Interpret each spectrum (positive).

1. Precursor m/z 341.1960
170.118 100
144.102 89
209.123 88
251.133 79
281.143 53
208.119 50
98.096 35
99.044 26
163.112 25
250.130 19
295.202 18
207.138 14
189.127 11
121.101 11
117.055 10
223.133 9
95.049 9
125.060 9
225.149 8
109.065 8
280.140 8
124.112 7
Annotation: By mass alone: 170.118 C9H16NO2+, 163.112 C11H15O+, 144.102 C7H14NO2+, 99.044 C5H7O2+, 98.096 C6H12N+. Observed at 262 s.

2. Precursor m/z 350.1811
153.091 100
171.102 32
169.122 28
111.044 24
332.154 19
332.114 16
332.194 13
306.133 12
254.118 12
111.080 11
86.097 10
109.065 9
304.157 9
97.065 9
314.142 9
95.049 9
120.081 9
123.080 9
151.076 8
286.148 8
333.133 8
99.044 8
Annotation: Peaks explained: 171.102 C9H15O3+, 153.091 C9H13O2+. Ion formula probably C15H28NO8+. (p = 0.56). Observed at 263 s.

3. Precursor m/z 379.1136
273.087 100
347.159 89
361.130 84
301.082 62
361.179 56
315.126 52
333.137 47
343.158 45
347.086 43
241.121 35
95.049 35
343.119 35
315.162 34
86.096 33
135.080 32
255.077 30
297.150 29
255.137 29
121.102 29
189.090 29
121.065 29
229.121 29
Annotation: Mass differences fit CH4O to 347.086. By mass alone: 121.065 C8H9O+, 95.049 C6H7O+, 86.096 C5H12N+. Often a marker: 86.096 (leucine or isoleucine immonium); isomers are possible. Observed at 265 s.

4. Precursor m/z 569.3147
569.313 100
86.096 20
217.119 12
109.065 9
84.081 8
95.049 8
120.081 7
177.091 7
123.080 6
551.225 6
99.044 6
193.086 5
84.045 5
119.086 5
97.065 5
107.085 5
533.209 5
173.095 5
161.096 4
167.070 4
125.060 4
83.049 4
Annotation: By mass alone: 120.081 C8H10N+, 109.065 C7H9O+, 95.049 C6H7O+, 86.096 C5H12N+, 84.081 C5H10N+. Often a marker: 120.081 (phenylalanine immonium), 86.096 (leucine or isoleucine immonium), 84.081 (lysine or pipecolate immonium); isomers are possible. Observed at 269 s.

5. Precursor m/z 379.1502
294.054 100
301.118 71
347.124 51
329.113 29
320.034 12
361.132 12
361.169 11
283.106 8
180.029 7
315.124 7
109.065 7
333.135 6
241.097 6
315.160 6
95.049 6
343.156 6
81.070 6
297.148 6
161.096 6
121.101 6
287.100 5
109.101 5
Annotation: Mass differences fit CH4O to 347.124. Ion formula C18H23N2O7+; adduct and structure open. Another ion of the same compound would help confirm this. (p = 0.93). Observed at 272 s.

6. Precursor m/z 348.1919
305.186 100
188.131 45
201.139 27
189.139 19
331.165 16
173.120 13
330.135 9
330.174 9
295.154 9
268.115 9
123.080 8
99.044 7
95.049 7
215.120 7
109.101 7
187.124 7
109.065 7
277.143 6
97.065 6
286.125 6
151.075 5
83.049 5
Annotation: Mass differences fit NH3 to 331.165, HNCO to 305.186. Formula candidates: C18H26N3O4+ (score 0.89, explains 67%). The first would be C18H25N3O4 as [M+H]+. Under C18H26N3O4+: assigned ions: 331.165 C18H23N2O4+, 305.186 C17H25N2O3+, 201.139 C13H17N2+, 189.139 C12H17N2+. Observed at 279 s.

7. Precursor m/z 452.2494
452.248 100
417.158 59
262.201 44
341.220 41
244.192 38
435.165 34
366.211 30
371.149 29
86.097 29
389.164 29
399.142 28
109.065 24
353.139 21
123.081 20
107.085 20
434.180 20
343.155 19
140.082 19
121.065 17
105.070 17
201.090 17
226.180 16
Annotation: By mass alone: 140.082 C6H10N3O+, 121.065 C8H9O+, 109.065 C7H9O+, 107.085 C8H11+, 86.097 C5H12N+. Often a marker: 86.097 (leucine or isoleucine immonium); isomers are possible. Observed at 279 s.

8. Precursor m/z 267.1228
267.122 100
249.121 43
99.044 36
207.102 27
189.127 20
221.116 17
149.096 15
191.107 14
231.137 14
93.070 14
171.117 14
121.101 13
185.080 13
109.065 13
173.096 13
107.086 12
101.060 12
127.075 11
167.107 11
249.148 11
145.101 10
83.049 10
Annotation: Mass differences fit C2H4O2 to 207.102. Fragments: 207.102 C12H15O3+, 191.107 C12H15O2+, 189.127 C13H17O+, 149.096 C10H13O+, 99.044 C5H7O2+, 93.070 C7H9+. Ion formula C14H19O5+; adduct and structure open. (p = 0.97). Observed at 280 s.

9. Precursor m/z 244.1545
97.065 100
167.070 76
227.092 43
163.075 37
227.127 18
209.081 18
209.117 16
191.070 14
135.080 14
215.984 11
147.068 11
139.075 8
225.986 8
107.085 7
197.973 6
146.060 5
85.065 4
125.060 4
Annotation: Mass differences fit NH3 to 227.127, H2O + NH3 to 209.117. Assigned ions: 167.070 C9H11O3+, 97.065 C6H9O+. C12H22NO4+; most likely C12H18O4 as [M+NH4]+. No structure assigned. (p = 0.85). Observed at 282 s.

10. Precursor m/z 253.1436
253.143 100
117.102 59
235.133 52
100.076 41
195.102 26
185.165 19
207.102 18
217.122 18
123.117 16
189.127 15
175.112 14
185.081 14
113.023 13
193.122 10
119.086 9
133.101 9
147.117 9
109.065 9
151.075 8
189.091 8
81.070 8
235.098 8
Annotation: Mass differences fit H2O to 235.133, 2 H2O to 217.122, C2H6O to 207.102, CH2O2 + H2O to 189.127. Fragments: 235.133 C14H19O3+, 207.102 C12H15O3+, 195.102 C11H15O3+. C14H21O4+; most likely C14H20O4 as [M+H]+. No structure assigned. (p = 0.79). Observed at 288 s.

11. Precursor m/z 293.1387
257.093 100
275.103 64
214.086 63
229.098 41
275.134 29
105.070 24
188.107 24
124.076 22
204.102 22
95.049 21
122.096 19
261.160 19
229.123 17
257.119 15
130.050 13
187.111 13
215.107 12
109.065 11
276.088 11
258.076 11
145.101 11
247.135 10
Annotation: Mass differences fit 2 H2O to 257.119, CH2O2 + H2O to 229.123. Ion formula probably C16H21O5+. Another ion of the same compound would help confirm this. Some main peaks are unassigned, so the spectrum may be mixed. Observed at 290 s.

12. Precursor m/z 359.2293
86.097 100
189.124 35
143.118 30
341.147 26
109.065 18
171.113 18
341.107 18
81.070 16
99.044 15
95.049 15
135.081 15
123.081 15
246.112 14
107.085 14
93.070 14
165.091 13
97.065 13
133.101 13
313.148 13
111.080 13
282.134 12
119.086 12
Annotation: By mass alone: 171.113 C8H15N2O2+, 143.118 C7H15N2O+, 109.065 C7H9O+, 86.097 C5H12N+, 81.070 C6H9+. Often a marker: 86.097 (leucine or isoleucine immonium); isomers are possible. Formula candidates: C16H31N4O5+ (score 0.17, explains 81%). Observed at 291 s.

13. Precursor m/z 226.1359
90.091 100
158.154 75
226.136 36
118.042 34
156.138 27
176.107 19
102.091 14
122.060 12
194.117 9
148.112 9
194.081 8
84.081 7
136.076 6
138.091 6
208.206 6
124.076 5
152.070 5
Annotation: By mass alone: 148.112 C10H14N+, 84.081 C5H10N+. Observed at 299 s.

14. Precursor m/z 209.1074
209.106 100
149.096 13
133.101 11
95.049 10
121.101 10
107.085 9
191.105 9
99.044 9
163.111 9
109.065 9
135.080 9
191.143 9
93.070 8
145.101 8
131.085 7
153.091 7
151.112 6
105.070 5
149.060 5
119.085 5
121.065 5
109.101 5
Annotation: By mass alone: 131.085 C10H11+, 119.085 C9H11+, 107.085 C8H11+, 105.070 C8H9+, 93.070 C7H9+. Observed at 310 s.

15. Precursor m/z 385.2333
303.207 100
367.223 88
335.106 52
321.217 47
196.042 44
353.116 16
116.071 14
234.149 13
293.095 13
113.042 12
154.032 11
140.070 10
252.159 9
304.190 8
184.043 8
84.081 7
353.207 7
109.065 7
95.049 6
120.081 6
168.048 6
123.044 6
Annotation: Mass differences fit H2O to 367.223, CH2O2 + H2O to 321.217. Fragments: 367.223 C19H31N2O5+, 321.217 C18H29N2O3+, 303.207 C18H27N2O2+. C19H33N2O6+; most likely C19H32N2O6 as [M+H]+. No structure assigned. (p = 0.78). Observed at 312 s.

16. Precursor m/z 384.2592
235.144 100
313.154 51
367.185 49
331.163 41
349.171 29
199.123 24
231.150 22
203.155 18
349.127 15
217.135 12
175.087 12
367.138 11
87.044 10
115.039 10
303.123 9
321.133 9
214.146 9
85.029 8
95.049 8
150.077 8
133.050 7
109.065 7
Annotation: By mass alone: 150.077 C6H8N5+, 115.039 C5H7O3+, 95.049 C6H7O+, 87.044 C4H7O2+, 85.029 C4H5O2+. Observed at 319 s.

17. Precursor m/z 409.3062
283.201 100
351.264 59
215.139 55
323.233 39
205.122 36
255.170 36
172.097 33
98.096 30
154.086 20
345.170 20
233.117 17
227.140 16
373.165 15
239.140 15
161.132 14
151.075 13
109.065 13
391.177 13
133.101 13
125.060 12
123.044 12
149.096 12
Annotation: Formula candidates: C23H41N2O4+ (score 0.57, explains 80%). The first would be C23H40N2O4 as [M+H]+. Under C23H41N2O4+: assigned ions: 351.264 C20H35N2O3+, 323.233 C18H31N2O3+, 283.201 C15H27N2O3+, 255.170 C13H23N2O3+, 215.139 C10H19N2O3+, 205.122 C13H17O2+. Observed at 326 s.

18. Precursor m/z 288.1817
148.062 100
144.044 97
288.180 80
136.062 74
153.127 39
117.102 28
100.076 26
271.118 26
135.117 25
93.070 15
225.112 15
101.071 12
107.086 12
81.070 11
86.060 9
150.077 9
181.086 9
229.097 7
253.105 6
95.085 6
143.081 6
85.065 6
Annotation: By mass alone: 153.127 C10H17O+, 148.062 C6H6N5+, 136.062 C5H6N5+, 117.102 C5H13N2O+, 100.076 C5H10NO+. Often a marker: 136.062 (protonated adenine); isomers are possible. Formula candidates: C15H22N5O+ (score 0.23, explains 79%). Observed at 328 s.

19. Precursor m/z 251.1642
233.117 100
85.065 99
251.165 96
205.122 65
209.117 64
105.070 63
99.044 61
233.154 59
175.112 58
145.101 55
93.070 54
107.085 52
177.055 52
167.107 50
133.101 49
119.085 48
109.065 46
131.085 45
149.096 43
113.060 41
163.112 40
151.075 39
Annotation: Mass differences fit H2O to 233.154, C3H6 to 209.117, C2H6O to 205.122. C15H23O3+; most likely C15H22O3 as [M+H]+. No structure assigned. (p = 0.83). Observed at 329 s.

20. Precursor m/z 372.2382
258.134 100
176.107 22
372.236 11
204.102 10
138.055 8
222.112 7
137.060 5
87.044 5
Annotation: Formula candidates: C19H34NO6+ (score 0.65, explains 84%). Under C19H34NO6+: assigned ions: 258.134 C12H20NO5+, 176.107 C11H14NO+. Observed at 330 s.

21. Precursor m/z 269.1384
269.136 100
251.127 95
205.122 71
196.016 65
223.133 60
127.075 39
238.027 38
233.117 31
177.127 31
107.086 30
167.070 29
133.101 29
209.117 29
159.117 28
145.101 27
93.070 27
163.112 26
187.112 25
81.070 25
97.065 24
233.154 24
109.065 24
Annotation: Mass differences fit H2O to 251.127, 2 H2O to 233.117, CH2O2 to 223.133, CH2O2 + H2O to 205.122. By mass alone: 163.112 C11H15O+, 159.117 C12H15+, 127.075 C7H11O2+, 107.086 C8H11+, 93.070 C7H9+. Observed at 335 s.

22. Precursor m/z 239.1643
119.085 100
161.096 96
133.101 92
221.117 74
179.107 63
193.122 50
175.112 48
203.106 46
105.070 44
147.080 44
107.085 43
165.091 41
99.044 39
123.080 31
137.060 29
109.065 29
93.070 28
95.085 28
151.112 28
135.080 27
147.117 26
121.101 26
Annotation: Mass differences fit C2H6O to 193.122. Fragments: 179.107 C11H15O2+, 161.096 C11H13O+, 119.085 C9H11+. C14H23O3+; most likely C14H22O3 as [M+H]+. No structure assigned. (p = 0.83). Observed at 340 s.

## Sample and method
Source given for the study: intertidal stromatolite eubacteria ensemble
Instrument: Q Exactive
This injection: site: S7; setting: stromatolite barrage pool; method: C18 reverse phase, positive ESI, Q Exactive; material: pool water (dissolved organic matter); extract: methanol (100%)
Data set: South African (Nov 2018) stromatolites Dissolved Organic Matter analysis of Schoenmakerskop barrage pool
